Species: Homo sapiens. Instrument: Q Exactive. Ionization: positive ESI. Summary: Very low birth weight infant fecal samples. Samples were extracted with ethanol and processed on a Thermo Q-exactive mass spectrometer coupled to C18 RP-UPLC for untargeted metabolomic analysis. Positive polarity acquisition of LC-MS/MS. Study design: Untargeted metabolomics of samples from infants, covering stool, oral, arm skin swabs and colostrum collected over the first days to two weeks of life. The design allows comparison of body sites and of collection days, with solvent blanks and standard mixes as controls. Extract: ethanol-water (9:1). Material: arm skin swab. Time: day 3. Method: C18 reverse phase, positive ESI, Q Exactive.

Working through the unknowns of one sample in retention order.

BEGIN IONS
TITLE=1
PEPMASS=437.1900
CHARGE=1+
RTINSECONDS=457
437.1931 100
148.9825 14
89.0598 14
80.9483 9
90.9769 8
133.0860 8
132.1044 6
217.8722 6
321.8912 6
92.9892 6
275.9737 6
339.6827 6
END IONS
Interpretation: Best ion formula, uncertain: C24H30NaO6+. This scan alone may not settle the call.

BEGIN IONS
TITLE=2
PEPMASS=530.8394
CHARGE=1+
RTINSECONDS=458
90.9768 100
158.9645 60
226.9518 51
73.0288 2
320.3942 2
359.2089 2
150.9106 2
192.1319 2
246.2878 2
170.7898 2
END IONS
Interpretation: Reads as salt cluster ion (C5H9O12Cl2Na7K+).

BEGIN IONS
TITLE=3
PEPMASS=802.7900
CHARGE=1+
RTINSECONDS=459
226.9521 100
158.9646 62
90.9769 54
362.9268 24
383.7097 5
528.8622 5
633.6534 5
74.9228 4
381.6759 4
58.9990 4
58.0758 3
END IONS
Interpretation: Reads as salt cluster ion (C9H13O20Cl2Na11K+).

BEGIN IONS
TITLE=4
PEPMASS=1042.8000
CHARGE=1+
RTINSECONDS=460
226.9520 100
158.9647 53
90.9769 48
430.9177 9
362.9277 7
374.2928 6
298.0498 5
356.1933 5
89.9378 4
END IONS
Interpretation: Reads as salt cluster ion (C15H11O26F6Na14+).

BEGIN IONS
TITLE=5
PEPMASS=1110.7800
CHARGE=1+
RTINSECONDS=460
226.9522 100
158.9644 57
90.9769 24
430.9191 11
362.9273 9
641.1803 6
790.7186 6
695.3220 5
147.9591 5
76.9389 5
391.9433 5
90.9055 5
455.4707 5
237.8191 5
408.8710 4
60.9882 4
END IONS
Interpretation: Reads as salt cluster ion (C16H12O28F6Na15+).

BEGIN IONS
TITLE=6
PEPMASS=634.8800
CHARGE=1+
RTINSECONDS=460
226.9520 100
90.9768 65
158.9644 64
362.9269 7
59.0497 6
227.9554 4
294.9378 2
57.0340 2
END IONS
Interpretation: Likely inorganic or metal-containing ion.

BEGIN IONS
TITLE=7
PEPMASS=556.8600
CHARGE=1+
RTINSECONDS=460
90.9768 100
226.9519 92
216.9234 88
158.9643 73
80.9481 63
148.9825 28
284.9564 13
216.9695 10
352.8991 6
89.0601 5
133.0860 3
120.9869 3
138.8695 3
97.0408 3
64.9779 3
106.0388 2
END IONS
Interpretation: Likely inorganic or metal-containing ion.

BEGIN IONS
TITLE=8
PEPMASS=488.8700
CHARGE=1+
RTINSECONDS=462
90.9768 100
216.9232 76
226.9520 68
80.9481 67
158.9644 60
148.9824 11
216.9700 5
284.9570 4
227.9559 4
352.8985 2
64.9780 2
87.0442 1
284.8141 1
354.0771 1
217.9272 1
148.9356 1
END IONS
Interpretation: Likely inorganic or metal-containing ion.
